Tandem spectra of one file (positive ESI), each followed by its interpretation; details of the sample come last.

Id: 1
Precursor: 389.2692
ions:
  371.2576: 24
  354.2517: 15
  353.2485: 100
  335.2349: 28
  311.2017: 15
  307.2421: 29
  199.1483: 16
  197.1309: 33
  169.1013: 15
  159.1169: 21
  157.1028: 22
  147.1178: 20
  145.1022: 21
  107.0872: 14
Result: Tentatively 3-alpha-7-beta-12-keto, CC(CCC(=O)O)C1CCC2C3C(O)CC4CC(O)CCC4(C)C3CC(=O)C12C (C24H38O5, [M+H-H2O]+). Likely class: Steroids and steroid derivatives. It comes off at 264 s.
Chance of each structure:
3-alpha-7-beta-12-keto, CC(CCC(=O)O)C1CCC2C3C(O)CC4CC(O)CCC4(C)C3CC(=O)C12C as [M+H-H2O]+ (0.67)
3alpha-Hydroxy-12-oxo-5beta-chol-8(14)-en-24-oic Acid, CC(CCC(=O)O)C1CCC2=C3CCC4CC(O)CCC4(C)C3CC(=O)C21C as [M+H]+ (0.09)
none of these (0.24)
Peaks:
371.2576 C24H35O3+ (loss of H2O)
353.2485 C24H33O2+ (loss of 2 H2O)
311.2017 C21H27O2+ (loss of C3H10O2)
307.2421 C23H31+ (loss of CH6O4)
199.1483 C15H19+
169.1013 C13H13+
159.1169 C12H15+
147.1178 C11H15+
145.1022 C11H13+

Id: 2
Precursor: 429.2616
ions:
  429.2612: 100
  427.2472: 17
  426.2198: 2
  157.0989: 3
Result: Composition C24H38NaO5+; not identified further. It comes off at 266 s.

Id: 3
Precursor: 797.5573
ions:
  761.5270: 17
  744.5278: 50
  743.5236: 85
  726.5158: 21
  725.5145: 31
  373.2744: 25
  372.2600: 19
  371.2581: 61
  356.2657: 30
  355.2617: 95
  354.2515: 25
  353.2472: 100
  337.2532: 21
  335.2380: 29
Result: Ion formula probably C48H77O9+. It comes off at 385 s.
Chance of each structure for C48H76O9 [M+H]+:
CC(CCC(=O)OC1CCC2(C)C(C1)CC(O)C1C2CC(O)C2(C)C(C(C)CCC(=O)O)CCC12)C1CCC2C3C(=O)CC4CC(O)CCC4(C)C3CC(O)C12C (in silico) (0.19)
none of these (0.81)
Peaks:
743.5236 C48H71O6+ (loss of 3 H2O)
725.5145 C48H69O5+ (loss of H8O4)
373.2744 C24H37O3+
371.2581 C24H35O3+
353.2472 C24H33O2+
337.2532 C24H33O+
335.2380 C24H31O+

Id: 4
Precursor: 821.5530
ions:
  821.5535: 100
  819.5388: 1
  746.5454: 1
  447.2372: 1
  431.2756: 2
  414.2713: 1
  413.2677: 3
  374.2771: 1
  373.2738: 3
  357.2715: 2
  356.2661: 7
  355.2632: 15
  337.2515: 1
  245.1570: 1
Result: [M+Na]+ of C48H78O9; a weak lead is CC(CCC(=O)OC1CCC2(C)C(C1)CC(O)C1C2CC(O)C2(C)C(C(C)CCC(=O)O)CCC12)C1CCC2C3C(O)CC4CC(O)CCC4(C)C3CC(O)C12C or something close to it. This ion alone may not settle the call. It comes off at 406 s.
Peaks:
821.5535 C48H78NaO9+ precursor
373.2738 C24H37O3+
355.2632 C24H35O2+

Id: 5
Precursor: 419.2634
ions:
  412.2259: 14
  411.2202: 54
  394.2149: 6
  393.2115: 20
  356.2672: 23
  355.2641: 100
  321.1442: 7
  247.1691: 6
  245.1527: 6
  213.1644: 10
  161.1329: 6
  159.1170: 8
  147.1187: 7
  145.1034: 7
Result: By mass alone: 161.1329 C12H17+, 159.1170 C12H15+. It comes off at 407 s.

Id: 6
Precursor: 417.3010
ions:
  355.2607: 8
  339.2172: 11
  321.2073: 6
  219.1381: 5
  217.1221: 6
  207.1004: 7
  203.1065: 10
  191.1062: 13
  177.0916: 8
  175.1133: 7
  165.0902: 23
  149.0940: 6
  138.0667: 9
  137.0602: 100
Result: By mass alone: 138.0667 C6H8N3O+, 137.0602 C8H9O2+. It comes off at 432 s.

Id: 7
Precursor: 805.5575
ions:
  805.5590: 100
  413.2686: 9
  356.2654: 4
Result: C48H78NaO8+; most likely C48H78O8 as [M+Na]+. No structure assigned. This ion alone may not settle the call. It comes off at 451 s.
Peaks:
805.5590 C48H78NaO8+ precursor
413.2686 C26H37O4+

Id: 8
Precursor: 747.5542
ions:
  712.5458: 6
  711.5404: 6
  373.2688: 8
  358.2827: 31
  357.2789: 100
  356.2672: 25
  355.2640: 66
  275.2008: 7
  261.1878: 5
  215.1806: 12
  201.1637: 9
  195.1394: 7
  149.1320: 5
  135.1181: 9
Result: [M+H-2H2O]+ of C48H78O8; a weak lead is CC(CCC(=O)O)C1CCC2C3C(O)CC4CC(OC(=O)CCC(C)C5CCC6C7C(O)CC8CC(O)CCC8(C)C7CC(O)C56C)CCC4(C)C3CCC12C or something close to it. Likely class: Steroids and steroid derivatives. It comes off at 454 s.
Peaks:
357.2789 C24H37O2+
355.2640 C24H35O2+
275.2008 C18H27O2+
215.1806 C16H23+
201.1637 C15H21+
149.1320 C11H17+

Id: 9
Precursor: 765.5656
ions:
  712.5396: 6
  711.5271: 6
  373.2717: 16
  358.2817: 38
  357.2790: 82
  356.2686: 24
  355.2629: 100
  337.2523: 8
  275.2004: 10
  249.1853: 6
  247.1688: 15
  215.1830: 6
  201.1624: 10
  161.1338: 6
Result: Ion formula probably C48H77O7+. This ion alone may not settle the call. It comes off at 455 s.
Peaks:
357.2790 C24H37O2+
355.2629 C24H35O2+
337.2523 C24H33O+
275.2004 C18H27O2+
249.1853 C16H25O2+
247.1688 C16H23O2+

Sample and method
Organism: Homo sapiens
MS platform: impact
Treatment: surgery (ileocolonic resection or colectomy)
Clinical group: Crohn's disease
Material: feces
Project: SEED Grants - IBD Fecal
Keywords: GNPS, IBD, Fecal, Metabolomics
MassIVE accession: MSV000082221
